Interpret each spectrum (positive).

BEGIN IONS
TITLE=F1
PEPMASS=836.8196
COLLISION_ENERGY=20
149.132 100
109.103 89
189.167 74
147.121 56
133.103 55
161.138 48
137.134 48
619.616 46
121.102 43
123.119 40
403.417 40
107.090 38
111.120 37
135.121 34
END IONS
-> Small ions: 137.134 C10H17+, 109.103 C8H13+. Formula: undetermined. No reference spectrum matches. tR 10.2 min.

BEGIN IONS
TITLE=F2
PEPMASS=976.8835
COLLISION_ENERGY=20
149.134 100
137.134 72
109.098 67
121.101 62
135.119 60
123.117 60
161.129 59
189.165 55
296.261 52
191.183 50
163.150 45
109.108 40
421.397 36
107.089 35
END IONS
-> Small ions: 149.134 C11H17+, 137.134 C10H17+, 123.117 C9H15+. Formula: undetermined. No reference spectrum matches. tR 10.2 min.

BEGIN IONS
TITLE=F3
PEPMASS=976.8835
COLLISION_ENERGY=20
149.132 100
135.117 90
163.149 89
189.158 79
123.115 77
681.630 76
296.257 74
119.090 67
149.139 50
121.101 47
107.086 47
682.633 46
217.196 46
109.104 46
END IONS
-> Small ions: 163.149 C12H19+, 149.139 C5H17N4O+. Formula: undetermined. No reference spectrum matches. tR 10.2 min.

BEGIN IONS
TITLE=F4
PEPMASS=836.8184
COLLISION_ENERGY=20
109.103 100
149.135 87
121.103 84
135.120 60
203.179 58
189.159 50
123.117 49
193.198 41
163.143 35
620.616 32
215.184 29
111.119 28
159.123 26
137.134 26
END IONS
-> Small ions: 137.134 C10H17+, 123.117 C9H15+, 111.119 C8H15+. Formula: undetermined. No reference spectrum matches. tR 10.2 min.

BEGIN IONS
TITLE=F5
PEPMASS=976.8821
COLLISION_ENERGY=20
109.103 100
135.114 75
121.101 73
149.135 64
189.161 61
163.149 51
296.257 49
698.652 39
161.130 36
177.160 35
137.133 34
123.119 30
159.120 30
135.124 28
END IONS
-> Small ions: 163.149 C12H19+, 137.133 C10H17+. Formula: undetermined. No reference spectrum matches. tR 10.2 min.

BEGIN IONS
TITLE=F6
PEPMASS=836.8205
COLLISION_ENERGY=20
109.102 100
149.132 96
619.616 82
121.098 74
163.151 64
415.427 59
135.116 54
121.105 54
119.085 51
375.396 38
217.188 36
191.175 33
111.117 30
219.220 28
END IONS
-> Small ions: 111.117 C8H15+, 109.102 C8H13+. Formula: undetermined. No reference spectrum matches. tR 10.2 min.

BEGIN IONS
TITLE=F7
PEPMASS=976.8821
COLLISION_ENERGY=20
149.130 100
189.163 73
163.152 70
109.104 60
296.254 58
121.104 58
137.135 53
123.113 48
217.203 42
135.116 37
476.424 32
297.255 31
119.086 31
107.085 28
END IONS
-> Small ions: 119.086 C9H11+. Formula: undetermined. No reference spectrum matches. tR 10.2 min.

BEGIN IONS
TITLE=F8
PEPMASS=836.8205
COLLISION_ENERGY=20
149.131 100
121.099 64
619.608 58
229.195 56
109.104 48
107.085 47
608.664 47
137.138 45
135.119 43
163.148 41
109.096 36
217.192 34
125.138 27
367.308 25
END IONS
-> Formula: undetermined. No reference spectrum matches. tR 10.2 min.

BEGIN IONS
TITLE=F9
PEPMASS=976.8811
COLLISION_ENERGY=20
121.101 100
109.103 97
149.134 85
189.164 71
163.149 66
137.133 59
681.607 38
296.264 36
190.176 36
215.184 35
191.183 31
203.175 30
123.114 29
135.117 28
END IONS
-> Small ions: 163.149 C12H19+, 149.134 C11H17+. Formula: undetermined. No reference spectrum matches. tR 10.2 min.

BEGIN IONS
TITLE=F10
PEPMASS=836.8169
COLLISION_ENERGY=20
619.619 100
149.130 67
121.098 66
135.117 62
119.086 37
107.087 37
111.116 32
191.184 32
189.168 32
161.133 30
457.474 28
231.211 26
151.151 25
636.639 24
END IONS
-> Small ions: 161.133 C12H17+, 119.086 C9H11+, 111.116 C8H15+. Formula: undetermined. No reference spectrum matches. tR 10.2 min.

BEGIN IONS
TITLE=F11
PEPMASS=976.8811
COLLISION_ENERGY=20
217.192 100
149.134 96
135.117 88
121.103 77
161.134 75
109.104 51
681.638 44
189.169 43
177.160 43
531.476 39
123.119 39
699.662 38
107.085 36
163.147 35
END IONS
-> Small ions: 149.134 C11H17+. Formula: undetermined. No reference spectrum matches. tR 10.2 min.

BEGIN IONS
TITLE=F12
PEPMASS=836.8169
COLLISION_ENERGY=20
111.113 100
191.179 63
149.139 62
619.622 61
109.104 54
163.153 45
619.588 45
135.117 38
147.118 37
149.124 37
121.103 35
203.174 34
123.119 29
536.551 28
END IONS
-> Small ions: 149.139 C5H17N4O+, 135.117 C10H15+. Formula: undetermined. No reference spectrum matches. tR 10.2 min.

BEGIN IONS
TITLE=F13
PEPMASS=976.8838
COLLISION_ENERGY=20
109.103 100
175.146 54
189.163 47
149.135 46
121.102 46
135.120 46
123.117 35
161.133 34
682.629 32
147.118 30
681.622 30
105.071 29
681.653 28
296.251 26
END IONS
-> Small ions: 123.117 C9H15+, 109.103 C8H13+. Formula: undetermined. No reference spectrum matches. tR 10.3 min.

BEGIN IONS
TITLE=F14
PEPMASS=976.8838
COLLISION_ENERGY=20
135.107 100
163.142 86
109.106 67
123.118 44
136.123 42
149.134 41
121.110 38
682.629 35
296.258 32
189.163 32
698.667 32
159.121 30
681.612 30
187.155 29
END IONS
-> Small ions: 149.134 C11H17+, 123.118 C9H15+. Formula: undetermined. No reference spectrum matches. tR 10.3 min.

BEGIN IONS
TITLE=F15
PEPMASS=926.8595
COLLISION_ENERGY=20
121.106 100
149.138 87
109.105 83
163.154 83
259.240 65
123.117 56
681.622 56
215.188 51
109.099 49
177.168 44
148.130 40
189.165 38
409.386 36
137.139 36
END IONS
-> Small ions: 163.154 C6H19N4O+. Formula: undetermined. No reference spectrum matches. tR 10.4 min.

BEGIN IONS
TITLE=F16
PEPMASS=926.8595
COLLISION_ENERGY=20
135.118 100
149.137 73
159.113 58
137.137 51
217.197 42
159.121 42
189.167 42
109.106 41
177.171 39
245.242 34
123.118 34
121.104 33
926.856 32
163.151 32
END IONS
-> Small ions: 135.118 C10H15+, 123.118 C9H15+. Formula: undetermined. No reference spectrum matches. tR 10.4 min.

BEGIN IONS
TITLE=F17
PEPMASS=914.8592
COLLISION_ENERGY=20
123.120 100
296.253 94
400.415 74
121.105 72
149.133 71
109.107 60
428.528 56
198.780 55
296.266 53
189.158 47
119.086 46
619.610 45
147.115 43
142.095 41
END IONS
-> Small ions: 149.133 C11H17+, 119.086 C9H11+. Formula: undetermined. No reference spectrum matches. tR 10.5 min.

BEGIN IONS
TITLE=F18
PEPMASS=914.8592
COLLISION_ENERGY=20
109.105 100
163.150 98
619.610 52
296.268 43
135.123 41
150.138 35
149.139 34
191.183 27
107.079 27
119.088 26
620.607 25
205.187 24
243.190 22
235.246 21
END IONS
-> Small ions: 163.150 C12H19+, 149.139 C5H17N4O+. Formula: undetermined. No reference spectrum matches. tR 10.5 min.

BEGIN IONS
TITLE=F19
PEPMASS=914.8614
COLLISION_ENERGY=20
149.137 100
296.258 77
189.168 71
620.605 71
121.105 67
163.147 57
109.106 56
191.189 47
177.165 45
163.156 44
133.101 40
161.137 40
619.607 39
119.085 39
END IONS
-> Small ions: 163.156 C6H19N4O+. Formula: undetermined. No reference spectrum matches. tR 10.5 min.

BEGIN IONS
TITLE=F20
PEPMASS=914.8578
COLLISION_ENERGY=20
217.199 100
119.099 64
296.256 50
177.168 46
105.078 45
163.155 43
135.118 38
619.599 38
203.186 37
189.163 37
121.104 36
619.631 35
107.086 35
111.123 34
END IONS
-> Small ions: 163.155 C6H19N4O+, 135.118 C10H15+, 107.086 C8H11+. Formula: undetermined. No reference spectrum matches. tR 10.5 min.

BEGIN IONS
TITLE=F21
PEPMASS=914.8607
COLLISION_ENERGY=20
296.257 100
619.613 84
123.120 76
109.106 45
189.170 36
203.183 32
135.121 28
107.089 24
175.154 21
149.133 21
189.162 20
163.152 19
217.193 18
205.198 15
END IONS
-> Small ions: 149.133 C11H17+. Formula: undetermined. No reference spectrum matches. tR 10.5 min.

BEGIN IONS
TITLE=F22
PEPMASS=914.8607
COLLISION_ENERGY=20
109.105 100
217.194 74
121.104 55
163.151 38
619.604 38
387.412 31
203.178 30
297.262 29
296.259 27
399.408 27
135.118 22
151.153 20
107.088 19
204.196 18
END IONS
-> Small ions: 135.118 C10H15+. Formula: undetermined. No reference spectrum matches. tR 10.5 min.

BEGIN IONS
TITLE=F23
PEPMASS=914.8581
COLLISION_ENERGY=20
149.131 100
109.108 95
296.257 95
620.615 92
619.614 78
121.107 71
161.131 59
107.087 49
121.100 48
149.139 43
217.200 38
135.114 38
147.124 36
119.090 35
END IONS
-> Small ions: 149.139 C5H17N4O+, 147.124 C5H15N4O+, 107.087 C8H11+. Formula: undetermined. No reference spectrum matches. tR 10.5 min.

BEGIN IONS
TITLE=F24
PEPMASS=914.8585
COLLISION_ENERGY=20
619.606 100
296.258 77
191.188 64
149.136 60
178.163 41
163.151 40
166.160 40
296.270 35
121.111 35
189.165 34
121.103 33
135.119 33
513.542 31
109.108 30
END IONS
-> Small ions: 166.160 C11H20N+, 135.119 C10H15+. Formula: undetermined. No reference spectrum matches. tR 10.5 min.

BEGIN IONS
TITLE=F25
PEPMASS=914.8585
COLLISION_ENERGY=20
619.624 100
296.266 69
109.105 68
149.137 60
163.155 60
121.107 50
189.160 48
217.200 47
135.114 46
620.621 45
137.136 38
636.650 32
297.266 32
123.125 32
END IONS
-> Small ions: 163.155 C6H19N4O+. Formula: undetermined. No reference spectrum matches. tR 10.5 min.

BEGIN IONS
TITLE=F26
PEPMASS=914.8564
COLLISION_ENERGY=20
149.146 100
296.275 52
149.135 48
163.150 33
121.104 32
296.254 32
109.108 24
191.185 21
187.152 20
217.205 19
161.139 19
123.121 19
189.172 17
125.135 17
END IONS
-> Small ions: 161.139 C6H17N4O+. Formula: undetermined. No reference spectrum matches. tR 10.5 min.

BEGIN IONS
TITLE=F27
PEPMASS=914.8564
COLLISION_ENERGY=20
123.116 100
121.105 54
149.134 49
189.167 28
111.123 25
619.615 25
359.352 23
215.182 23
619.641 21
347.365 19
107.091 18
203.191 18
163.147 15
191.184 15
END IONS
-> Small ions: 149.134 C11H17+. Formula: undetermined. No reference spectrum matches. tR 10.5 min.

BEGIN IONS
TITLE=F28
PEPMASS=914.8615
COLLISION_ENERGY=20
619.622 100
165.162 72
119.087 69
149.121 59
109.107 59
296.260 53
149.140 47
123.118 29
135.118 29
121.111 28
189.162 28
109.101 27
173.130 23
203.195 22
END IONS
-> Small ions: 149.140 C5H17N4O+, 135.118 C10H15+, 123.118 C9H15+. Formula: undetermined. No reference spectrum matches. tR 10.5 min.

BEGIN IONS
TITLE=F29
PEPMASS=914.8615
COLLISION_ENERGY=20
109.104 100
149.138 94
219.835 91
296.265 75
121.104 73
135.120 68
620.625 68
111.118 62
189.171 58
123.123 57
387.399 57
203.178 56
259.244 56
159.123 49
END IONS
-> Small ions: 111.118 C8H15+. Formula: undetermined. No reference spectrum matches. tR 10.5 min.

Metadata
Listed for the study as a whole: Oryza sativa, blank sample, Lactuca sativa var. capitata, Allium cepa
Acquired on: Waters Xevo G2 Q-Tof
Sample metadata: growth med: soil (promix and vermiculite); organism: Cucurbita maxima; tissue: leaf, stem
Study: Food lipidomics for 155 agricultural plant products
